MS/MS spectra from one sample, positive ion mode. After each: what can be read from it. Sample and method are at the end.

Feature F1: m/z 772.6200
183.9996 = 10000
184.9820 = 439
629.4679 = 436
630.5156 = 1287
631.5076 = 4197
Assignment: A weak lead: PC O-36:2, C44H86NO7P, [M+H]+. A better scan would help confirm this. (p = 0.60). RT 21.6 min.

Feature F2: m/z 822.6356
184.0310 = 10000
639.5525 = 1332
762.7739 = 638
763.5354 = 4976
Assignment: Ion C48H89NO7P+, likely [M+H]+ of C48H88NO7P; structure open. A better scan would help confirm this. (p = 0.75). RT 21.7 min.

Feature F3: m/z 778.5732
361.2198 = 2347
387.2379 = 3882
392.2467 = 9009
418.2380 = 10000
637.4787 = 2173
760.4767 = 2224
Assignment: Ion formula C45H81NO7P+; adduct and structure open. Class: Glycerophospholipids. A better scan would help confirm this. (p = 0.98). RT 21.8 min.

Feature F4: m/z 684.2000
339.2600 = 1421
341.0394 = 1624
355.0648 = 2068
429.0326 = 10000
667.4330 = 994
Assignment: Reads as siloxane background ion. A better scan would help confirm this. (p = 0.93). RT 21.8 min.

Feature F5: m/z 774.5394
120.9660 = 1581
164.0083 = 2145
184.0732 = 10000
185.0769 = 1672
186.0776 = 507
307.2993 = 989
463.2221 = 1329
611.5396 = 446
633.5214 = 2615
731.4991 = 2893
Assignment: Mass differences fit C2H8NO4P to 633.5214. Tentative composition C43H78NNaO7P+. A better scan would help confirm this. (p = 0.76). RT 21.8 min.

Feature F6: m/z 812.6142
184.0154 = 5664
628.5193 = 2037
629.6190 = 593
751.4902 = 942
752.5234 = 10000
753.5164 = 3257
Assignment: Tentative composition C46H87NO8P+. A better scan would help confirm this. Some main peaks are unassigned, so the spectrum may be mixed. RT 21.9 min.

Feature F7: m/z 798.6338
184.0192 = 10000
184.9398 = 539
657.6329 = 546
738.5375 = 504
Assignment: Tentative composition C46H89NO7P+. A better scan would help confirm this. Some main peaks are unassigned, so the spectrum may be mixed. RT 21.9 min.

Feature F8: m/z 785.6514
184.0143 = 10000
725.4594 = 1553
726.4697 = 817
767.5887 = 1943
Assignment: Ion formula C45H90N2O6P+; adduct and structure open. A better scan would help confirm this. RT 21.9 min.

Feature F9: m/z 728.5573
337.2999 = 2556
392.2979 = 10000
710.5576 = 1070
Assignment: Tentative composition C41H79NO7P+. A better scan would help confirm this. RT 22.0 min.

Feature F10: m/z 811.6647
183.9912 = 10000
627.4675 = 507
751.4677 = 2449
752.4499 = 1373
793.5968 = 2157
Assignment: Tentative composition C47H92N2O6P+. (p = 0.70). RT 22.1 min.

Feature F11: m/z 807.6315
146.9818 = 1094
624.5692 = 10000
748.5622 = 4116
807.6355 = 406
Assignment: Mass differences fit C3H9N to 748.5622. Main product ions: 748.5622 C42H80NNaO6P+, 146.9818 C2H5NaO4P+. A weak lead: SM 40:2;O2, C45H89N2O6P, [M+Na]+. (p = 0.51). RT 22.2 min.

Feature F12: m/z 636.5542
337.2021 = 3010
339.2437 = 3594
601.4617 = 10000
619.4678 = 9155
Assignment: Ion formula C39H74NO5+; adduct and structure open. A better scan would help confirm this. Some main peaks are unassigned, so the spectrum may be mixed. RT 22.3 min.

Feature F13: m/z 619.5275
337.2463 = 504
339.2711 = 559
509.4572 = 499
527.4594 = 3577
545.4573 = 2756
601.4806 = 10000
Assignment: Tentative composition C39H71O5+. This ion alone may not settle the call. Some main peaks are unassigned, so the spectrum may be mixed. RT 22.4 min.

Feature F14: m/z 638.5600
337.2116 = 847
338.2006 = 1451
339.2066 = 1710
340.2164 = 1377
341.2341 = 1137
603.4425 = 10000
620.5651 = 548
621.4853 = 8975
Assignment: Reads as inorganic or metal-containing ion. A better scan would help confirm this. (p = 0.78). RT 22.4 min.

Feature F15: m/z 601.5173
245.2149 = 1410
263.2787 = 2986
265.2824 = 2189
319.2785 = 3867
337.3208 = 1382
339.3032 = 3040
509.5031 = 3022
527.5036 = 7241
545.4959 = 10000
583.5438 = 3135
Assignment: Tentative composition C39H69O4+. A better scan would help confirm this. RT 22.5 min.

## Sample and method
Organism or sample type: Homo sapiens
Mass spectrometer: LTQ Velos ETD
Clinical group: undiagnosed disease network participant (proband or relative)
Material: blood plasma
Method: LC-MS/MS lipidomics, positive mode
Dataset: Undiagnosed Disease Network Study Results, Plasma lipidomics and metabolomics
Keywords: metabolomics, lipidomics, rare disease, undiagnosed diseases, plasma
